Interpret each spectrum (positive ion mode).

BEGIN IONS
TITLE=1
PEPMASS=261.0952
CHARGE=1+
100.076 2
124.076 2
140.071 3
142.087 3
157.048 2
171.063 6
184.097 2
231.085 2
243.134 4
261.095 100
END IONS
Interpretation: Best ion formula, uncertain: C9H18NaO7+. This scan alone may not settle the call. RT = 0.9 min

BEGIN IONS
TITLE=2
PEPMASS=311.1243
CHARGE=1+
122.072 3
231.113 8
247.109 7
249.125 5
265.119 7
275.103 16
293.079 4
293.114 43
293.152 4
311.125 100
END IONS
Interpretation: Ion C14H19N2O6+, likely [M+H]+ of C14H18N2O6; structure open. (p = 0.85). RT = 1.1 min

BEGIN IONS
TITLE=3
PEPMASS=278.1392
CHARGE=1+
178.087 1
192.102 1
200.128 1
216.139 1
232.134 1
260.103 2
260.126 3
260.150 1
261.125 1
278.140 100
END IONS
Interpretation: Ion C15H20NO4+, likely [M+H]+ of C15H19NO4; structure open. (p = 0.73). RT = 1.1 min

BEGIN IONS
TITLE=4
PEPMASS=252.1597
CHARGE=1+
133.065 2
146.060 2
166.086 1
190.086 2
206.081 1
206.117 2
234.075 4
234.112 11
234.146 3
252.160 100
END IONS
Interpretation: Best ion formula, uncertain: C14H22NO3+. RT = 1.6 min

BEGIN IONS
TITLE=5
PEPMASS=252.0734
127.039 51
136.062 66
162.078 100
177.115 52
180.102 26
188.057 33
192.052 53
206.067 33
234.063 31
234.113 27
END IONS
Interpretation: Tentatively 2-(9H-purin-6-ylamino)butanedioic acid, O=C(O)CC(Nc1ncnc2[nH]cnc12)C(=O)O (C9H9N5O4, [M+H]+). Class: Carboxylic acids and derivatives. (p = 0.70). RT = 1.0 min.
Chance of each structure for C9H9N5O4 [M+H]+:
  2-(9H-purin-6-ylamino)butanedioic acid, O=C(O)CC(Nc1ncnc2[nH]cnc12)C(=O)O (0.70)
  something else (0.30)

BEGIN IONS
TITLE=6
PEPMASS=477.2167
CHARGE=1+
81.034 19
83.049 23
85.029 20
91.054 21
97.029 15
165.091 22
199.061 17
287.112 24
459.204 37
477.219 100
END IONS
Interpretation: Low-mass fragments fit 165.091 C10H13O2+, 97.029 C5H5O2+, 91.054 C7H7+, 85.029 C4H5O2+, 83.049 C5H7O+, 81.034 C5H5O+. Often a marker: 91.054 (benzyl or tropylium); isomers are possible. RT = 1.0 min

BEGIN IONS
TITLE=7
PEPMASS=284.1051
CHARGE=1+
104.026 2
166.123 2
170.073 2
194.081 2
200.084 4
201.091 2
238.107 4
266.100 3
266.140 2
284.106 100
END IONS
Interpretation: Likely calcium adduct ion: CaC11H20N2O4+. (p = 0.59). RT = 1.5 min

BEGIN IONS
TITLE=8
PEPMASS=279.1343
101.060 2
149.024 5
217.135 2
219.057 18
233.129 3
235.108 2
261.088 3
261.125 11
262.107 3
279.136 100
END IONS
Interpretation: Losses from the precursor: NH3 to 262.107, H2O to 261.125, CH2O2 to 233.129. Low-mass fragments fit 101.060 C5H9O2+. RT = 1.5 min

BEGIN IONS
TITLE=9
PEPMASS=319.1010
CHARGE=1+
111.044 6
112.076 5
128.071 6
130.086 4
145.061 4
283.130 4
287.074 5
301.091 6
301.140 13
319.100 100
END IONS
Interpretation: Losses from the precursor: H2O to 301.091, CH4O to 287.074. Low-mass fragments fit 145.061 C5H9N2O3+, 130.086 C6H12NO2+, 128.071 C6H10NO2+, 112.076 C6H10NO+, 111.044 C6H7O2+. RT = 0.9 min

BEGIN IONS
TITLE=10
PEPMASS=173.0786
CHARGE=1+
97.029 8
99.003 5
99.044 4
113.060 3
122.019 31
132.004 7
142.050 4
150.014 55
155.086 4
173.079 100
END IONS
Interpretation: Best ion formula, uncertain: C6H14NaO4+. RT = 1.1 min

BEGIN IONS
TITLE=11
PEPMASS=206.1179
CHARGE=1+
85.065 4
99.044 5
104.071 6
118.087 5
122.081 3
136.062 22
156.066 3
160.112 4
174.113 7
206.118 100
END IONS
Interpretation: Best ion formula, uncertain: C12H16NO2+. (p = 0.79). RT = 1.1 min

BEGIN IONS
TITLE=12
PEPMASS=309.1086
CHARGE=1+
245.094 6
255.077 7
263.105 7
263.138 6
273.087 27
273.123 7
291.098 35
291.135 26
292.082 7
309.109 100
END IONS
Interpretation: Ion C14H17N2O6+, likely [M+H]+ of C14H16N2O6; structure open. (p = 0.86). RT = 1.5 min

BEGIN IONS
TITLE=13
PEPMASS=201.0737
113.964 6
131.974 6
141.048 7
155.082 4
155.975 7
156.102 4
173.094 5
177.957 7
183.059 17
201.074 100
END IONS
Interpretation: Low-mass fragments fit 155.082 C7H11N2O2+. RT = 0.9 min

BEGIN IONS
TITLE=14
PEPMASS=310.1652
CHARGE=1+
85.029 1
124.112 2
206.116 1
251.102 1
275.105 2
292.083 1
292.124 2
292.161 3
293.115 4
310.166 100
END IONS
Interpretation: The ion is C16H24NO5+. This ion alone may not settle the call. RT = 1.2 min

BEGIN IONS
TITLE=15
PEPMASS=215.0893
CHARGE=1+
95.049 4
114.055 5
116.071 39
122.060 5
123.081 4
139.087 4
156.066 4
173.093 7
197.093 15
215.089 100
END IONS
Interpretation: Best ion formula, uncertain: C8H16NaO5+. This scan alone may not settle the call. RT = 1.3 min

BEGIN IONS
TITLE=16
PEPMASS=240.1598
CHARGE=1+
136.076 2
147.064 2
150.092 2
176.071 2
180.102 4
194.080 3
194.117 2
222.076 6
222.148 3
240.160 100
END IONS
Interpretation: The ion is C13H22NO3+. This scan alone may not settle the call. (p = 0.94). RT = 1.0 min

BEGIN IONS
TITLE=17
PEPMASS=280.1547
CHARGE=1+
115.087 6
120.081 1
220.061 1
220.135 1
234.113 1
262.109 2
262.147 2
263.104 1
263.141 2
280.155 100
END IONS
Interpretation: Best ion formula, uncertain: C15H22NO4+. RT = 1.2 min

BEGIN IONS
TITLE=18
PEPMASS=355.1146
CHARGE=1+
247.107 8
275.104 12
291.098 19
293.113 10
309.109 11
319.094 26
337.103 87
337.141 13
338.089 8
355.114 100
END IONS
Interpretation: Ion C15H19N2O8+, likely [M+H]+ of C15H18N2O8; structure open. (p = 0.86). RT = 1.0 min.
Chance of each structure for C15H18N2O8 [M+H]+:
  O=C(O)CCCC(NC=CC1=CC(C(=O)O)=NC(C(=O)O)C1)C(=O)O (in silico) (0.08)
  Nc1c(CC(=O)O)c(N)c(CC(=O)O)c(CC(=O)O)c1CCC(=O)O (0.04)
  Nc1c(CCC(=O)O)c(CC(=O)O)c(N)c(CC(=O)O)c1CC(=O)O (0.03)
  something else (0.85)

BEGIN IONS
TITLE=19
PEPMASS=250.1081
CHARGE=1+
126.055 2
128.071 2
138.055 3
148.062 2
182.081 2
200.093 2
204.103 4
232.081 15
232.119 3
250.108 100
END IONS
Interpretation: The ion is C13H16NO4+. This scan alone may not settle the call. (p = 0.91). RT = 1.0 min

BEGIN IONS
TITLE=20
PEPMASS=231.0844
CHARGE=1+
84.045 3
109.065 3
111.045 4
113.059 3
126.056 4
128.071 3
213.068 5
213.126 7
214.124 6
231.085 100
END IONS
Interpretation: Low-mass fragments fit 128.071 C6H10NO2+, 84.045 C4H6NO+. Often a marker: 84.045 (glutamate or glutamine fragment); isomers are possible. RT = 1.1 min

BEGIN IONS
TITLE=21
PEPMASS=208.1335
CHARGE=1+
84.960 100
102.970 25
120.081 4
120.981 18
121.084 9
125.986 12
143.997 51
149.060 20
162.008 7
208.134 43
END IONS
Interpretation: Best ion formula, uncertain: C12H18NO2+. Much of the strong signal is not assigned to this ion. RT = 1.4 min

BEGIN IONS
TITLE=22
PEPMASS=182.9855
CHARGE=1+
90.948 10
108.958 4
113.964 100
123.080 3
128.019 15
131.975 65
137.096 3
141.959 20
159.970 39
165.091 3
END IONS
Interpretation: Likely iron adduct ion: FeC5H7N2O2+. This scan alone may not settle the call. (p = 0.89). RT = 0.8 min

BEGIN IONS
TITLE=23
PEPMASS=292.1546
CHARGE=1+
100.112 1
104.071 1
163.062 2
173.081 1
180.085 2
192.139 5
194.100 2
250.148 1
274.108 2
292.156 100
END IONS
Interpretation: Ion C16H22NO4+, likely [M+H]+ of C16H21NO4; structure open. (p = 0.79). RT = 1.2 min

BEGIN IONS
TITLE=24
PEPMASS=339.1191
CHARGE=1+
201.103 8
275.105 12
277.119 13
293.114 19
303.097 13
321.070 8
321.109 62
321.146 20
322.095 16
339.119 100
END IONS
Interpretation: Ion C15H19N2O7+, likely [M+H]+ of C15H18N2O7; structure open. (p = 0.85). RT = 1.2 min

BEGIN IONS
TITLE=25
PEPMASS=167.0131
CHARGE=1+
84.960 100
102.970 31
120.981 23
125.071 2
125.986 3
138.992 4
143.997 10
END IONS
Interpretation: Likely inorganic or metal-containing ion. (p = 0.80). RT = 1.1 min

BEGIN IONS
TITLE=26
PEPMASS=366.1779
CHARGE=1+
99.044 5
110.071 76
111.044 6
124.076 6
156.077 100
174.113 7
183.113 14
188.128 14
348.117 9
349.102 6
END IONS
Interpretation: Best ion formula, uncertain: C16H24N5O5+. (p = 0.85). RT = 1.0 min

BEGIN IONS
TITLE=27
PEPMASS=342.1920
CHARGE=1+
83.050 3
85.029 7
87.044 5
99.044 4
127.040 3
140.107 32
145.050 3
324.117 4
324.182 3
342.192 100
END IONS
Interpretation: Best ion formula, uncertain: C17H28NO6+. The call may need more than this one scan. (p = 0.62). RT = 0.9 min

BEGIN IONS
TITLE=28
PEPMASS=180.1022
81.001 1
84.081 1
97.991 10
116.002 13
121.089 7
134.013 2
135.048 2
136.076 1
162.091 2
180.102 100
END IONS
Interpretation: Best ion formula, uncertain: C10H14NO2+. RT = 0.9 min

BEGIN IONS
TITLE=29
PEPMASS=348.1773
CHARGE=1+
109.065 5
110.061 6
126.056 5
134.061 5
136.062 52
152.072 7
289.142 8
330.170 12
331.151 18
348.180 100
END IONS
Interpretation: Losses from the precursor: NH3 to 331.151. Low-mass fragments fit 136.062 C5H6N5+, 110.061 C6H8NO+. Often a marker: 136.062 (protonated adenine); isomers are possible. RT = 0.9 min

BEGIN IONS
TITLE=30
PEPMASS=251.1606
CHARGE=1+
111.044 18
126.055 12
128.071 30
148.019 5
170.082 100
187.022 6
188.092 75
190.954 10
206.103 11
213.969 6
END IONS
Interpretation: Ion C10H23N2O5+, likely [M+NH4]+ of C10H19NO5; structure open. (p = 0.79). RT = 0.8 min

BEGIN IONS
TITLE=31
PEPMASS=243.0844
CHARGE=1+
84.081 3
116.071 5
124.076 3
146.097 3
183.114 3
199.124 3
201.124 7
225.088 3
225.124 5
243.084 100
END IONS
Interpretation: Low-mass fragments fit 124.076 C7H10NO+, 84.081 C5H10N+. Often a marker: 84.081 (lysine or pipecolate immonium); isomers are possible. RT = 1.1 min

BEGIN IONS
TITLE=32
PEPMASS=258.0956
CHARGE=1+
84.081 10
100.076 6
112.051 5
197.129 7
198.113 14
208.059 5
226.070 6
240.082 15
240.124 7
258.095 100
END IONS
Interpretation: Losses from the precursor: CH4O to 226.070. Low-mass fragments fit 112.051 C4H6N3O+, 100.076 C5H10NO+, 84.081 C5H10N+. Often a marker: 84.081 (lysine or pipecolate immonium); isomers are possible. RT = 0.9 min

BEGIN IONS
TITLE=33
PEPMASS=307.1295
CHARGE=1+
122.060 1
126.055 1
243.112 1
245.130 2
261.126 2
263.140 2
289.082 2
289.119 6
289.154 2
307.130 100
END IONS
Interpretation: Best ion formula, uncertain: C15H19N2O5+. (p = 0.60). RT = 1.1 min

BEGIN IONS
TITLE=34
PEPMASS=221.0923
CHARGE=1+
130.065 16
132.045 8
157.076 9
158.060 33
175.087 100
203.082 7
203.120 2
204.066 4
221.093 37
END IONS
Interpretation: Tentatively Oxindolylalanine, NC(CC1C(=O)Nc2ccccc21)C(=O)O (C11H12N2O3, [M+H]+). (p = 0.64). RT = 1.6 min.
Chance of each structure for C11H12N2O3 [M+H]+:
  Oxindolylalanine, NC(CC1C(=O)Nc2ccccc21)C(=O)O (0.64)
  O=C(O)C1CC2c3ccccc3NOC2N1 (0.04)
  2-(3-amino-2-oxo-3,4-dihydro-1H-quinolin-4-yl)acetic acid, NC1C(=O)Nc2ccccc2C1CC(=O)O (0.04)
  O=C(O)C1CC2(O)c3ccccc3NC2N1 (0.03)
  something else (0.25)

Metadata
Acquired on: Q Exactive
Run type: blank
Method: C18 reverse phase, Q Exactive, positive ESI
Study: Lab ETNP 2017 and 2018
Keywords: DOM, marine metabolomes
